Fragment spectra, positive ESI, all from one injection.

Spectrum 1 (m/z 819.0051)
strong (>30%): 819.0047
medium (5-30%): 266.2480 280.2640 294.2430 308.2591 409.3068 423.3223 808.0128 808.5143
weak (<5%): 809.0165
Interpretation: No annotation. Elutes at 13.4 min.

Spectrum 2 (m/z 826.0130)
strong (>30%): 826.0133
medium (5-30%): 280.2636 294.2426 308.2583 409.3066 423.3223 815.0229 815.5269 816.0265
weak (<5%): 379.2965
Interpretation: Not annotated. Elutes at 13.4 min.

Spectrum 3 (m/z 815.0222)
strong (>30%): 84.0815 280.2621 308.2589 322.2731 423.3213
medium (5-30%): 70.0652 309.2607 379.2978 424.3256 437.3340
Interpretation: Fragments with one fitting formula: 84.0815 C5H10N+, 70.0652 C4H8N+. Possible markers: 84.0815 (lysine or pipecolate immonium), 70.0652 (proline immonium). Elutes at 13.8 min.

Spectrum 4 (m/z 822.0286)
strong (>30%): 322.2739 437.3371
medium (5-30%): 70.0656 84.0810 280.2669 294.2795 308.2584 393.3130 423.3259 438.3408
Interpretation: Fragments with one fitting formula: 84.0810 C5H10N+, 70.0656 C4H8N+. Elutes at 13.8 min.

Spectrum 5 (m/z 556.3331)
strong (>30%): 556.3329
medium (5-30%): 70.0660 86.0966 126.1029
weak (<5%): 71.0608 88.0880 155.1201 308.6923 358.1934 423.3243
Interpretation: Fragments with one fitting formula: 88.0880 C3H10N3+, 86.0966 C5H12N+, 71.0608 C3H7N2+, 70.0660 C4H8N+. Possible markers: 86.0966 (leucine or isoleucine immonium), 70.0660 (proline immonium). Elutes at 13.5 min.

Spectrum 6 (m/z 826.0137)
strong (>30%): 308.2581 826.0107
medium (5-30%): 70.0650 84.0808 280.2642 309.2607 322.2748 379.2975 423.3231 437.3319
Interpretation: Fragments with one fitting formula: 84.0808 C5H10N+, 70.0650 C4H8N+. Possible markers: 84.0808 (lysine or pipecolate immonium). Elutes at 13.8 min.

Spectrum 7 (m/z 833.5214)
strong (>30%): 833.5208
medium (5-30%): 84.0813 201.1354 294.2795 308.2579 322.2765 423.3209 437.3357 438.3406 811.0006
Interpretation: Fragments with one fitting formula: 84.0813 C5H10N+. Possible markers: 84.0813 (lysine or pipecolate immonium). Elutes at 13.8 min.

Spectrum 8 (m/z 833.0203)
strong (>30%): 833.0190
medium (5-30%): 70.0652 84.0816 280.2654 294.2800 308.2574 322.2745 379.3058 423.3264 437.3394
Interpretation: Fragments with one fitting formula: 84.0816 C5H10N+, 70.0652 C4H8N+. Possible markers: 84.0816 (lysine or pipecolate immonium), 70.0652 (proline immonium). Elutes at 13.8 min.

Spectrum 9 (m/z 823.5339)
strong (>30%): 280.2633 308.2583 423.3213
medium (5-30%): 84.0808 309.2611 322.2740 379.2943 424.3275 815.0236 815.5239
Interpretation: Fragments with one fitting formula: 84.0808 C5H10N+. Possible markers: 84.0808 (lysine or pipecolate immonium). Elutes at 13.8 min.

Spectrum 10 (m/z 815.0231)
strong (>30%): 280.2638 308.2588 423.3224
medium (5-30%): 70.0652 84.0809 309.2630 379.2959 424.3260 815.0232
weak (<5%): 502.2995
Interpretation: Fragments with one fitting formula: 84.0809 C5H10N+, 70.0652 C4H8N+. Elutes at 13.7 min.

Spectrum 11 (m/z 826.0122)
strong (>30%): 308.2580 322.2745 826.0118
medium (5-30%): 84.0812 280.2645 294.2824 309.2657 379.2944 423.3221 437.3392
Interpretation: Fragments with one fitting formula: 84.0812 C5H10N+. Possible markers: 84.0812 (lysine or pipecolate immonium). Elutes at 13.8 min.

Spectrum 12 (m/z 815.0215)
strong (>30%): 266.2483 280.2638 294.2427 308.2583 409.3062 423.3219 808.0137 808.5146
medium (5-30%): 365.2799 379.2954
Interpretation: Unknown. Elutes at 13.4 min.

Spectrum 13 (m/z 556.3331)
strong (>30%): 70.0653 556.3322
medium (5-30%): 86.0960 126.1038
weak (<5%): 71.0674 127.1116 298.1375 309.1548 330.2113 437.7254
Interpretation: Fragments with one fitting formula: 86.0960 C5H12N+, 70.0653 C4H8N+. Possible markers: 86.0960 (leucine or isoleucine immonium), 70.0653 (proline immonium). Elutes at 13.6 min.

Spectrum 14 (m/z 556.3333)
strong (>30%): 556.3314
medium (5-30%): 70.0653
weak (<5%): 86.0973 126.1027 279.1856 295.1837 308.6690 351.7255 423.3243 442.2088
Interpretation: Fragments with one fitting formula: 86.0973 C5H12N+, 70.0653 C4H8N+. Possible markers: 86.0973 (leucine or isoleucine immonium), 70.0653 (proline immonium). Elutes at 13.5 min.

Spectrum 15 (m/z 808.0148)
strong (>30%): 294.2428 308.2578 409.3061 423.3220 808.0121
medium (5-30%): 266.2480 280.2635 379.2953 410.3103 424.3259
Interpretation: No annotation. Elutes at 13.4 min.

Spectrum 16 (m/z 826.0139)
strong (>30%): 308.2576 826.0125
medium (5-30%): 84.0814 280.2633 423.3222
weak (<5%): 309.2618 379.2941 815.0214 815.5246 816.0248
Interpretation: Fragments with one fitting formula: 84.0814 C5H10N+. Possible markers: 84.0814 (lysine or pipecolate immonium). Elutes at 13.7 min.

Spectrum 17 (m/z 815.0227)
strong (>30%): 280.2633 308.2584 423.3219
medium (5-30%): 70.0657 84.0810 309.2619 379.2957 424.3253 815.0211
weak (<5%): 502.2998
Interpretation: Fragments with one fitting formula: 84.0810 C5H10N+, 70.0657 C4H8N+. Elutes at 13.7 min.

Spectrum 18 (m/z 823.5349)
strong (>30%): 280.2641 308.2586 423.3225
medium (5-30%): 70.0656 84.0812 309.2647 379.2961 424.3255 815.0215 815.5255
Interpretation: Fragments with one fitting formula: 84.0812 C5H10N+, 70.0656 C4H8N+. Possible markers: 84.0812 (lysine or pipecolate immonium). Elutes at 13.7 min.

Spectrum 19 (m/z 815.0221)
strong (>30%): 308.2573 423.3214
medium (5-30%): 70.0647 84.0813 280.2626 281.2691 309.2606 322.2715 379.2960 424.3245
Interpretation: Fragments with one fitting formula: 84.0813 C5H10N+, 70.0647 C4H8N+. Elutes at 13.8 min.

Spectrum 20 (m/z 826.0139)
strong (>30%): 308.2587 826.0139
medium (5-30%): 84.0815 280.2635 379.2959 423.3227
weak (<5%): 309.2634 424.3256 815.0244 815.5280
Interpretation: Fragments with one fitting formula: 84.0815 C5H10N+. Possible markers: 84.0815 (lysine or pipecolate immonium). Elutes at 13.7 min.

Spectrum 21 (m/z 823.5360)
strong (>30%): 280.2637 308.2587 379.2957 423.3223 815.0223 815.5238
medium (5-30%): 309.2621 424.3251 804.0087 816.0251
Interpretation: No confident match or formula. Elutes at 13.6 min.

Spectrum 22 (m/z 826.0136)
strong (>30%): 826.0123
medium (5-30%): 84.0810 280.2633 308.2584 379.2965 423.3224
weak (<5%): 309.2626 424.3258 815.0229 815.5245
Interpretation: Fragments with one fitting formula: 84.0810 C5H10N+. Possible markers: 84.0810 (lysine or pipecolate immonium). Elutes at 13.7 min.

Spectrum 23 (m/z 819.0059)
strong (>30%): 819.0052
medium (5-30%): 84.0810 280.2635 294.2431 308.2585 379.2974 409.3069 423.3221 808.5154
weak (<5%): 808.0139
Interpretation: Fragments with one fitting formula: 84.0810 C5H10N+. Possible markers: 84.0810 (lysine or pipecolate immonium). Elutes at 13.4 min.

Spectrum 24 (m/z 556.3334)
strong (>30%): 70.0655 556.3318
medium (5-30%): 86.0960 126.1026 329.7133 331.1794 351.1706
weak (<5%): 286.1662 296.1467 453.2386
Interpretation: Fragments with one fitting formula: 86.0960 C5H12N+, 70.0655 C4H8N+. Possible markers: 70.0655 (proline immonium). Elutes at 13.7 min.

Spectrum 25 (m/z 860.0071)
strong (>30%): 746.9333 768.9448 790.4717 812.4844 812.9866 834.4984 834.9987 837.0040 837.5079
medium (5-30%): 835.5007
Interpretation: Neutral losses: C3H9NO2 to 768.9448. Elutes at 13.6 min.

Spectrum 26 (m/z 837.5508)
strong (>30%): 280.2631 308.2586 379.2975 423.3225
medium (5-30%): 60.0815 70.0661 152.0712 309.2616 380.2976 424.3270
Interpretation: Fragments with one fitting formula: 152.0712 C8H10NO2+, 70.0661 C4H8N+, 60.0815 C3H10N+. Elutes at 13.5 min.

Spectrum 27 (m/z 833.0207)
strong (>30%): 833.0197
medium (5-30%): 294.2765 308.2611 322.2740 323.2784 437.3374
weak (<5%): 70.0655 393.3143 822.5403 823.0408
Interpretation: Fragments with one fitting formula: 70.0655 C4H8N+. Possible markers: 70.0655 (proline immonium). Elutes at 13.8 min.

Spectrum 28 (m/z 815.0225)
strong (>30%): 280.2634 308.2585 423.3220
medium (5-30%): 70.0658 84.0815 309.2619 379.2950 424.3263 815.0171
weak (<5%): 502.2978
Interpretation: Fragments with one fitting formula: 84.0815 C5H10N+, 70.0658 C4H8N+. Elutes at 13.7 min.

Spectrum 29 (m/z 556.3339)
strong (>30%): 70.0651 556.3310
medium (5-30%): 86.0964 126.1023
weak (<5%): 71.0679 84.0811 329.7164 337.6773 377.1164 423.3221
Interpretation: Fragments with one fitting formula: 126.1023 C6H12N3+, 86.0964 C5H12N+, 84.0811 C5H10N+, 70.0651 C4H8N+. Possible markers: 86.0964 (leucine or isoleucine immonium), 70.0651 (proline immonium). Elutes at 13.5 min.

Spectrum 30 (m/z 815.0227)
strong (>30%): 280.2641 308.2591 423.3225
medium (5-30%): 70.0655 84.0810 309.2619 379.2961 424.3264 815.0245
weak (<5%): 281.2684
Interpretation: Fragments with one fitting formula: 84.0810 C5H10N+, 70.0655 C4H8N+. Elutes at 13.7 min.

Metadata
Species: Streptomyces sp. BRA-346
Acquired on: ESI-qQTOF Impact II
Study design: Streptomyces sp. BRA-346 was grown in four culture media (A1, TSB, TSBY, ISP2) to compare secondary metabolite production. Ethyl acetate extracts were analysed by UPLC-MS/MS, with medium-only controls and DMSO blanks. A1 was grown in two independent batches (C3 and C5).
Medium: ISP2
Extract: ethyl acetate crude extract
Method: positive mode UPLC-MS/MS
Data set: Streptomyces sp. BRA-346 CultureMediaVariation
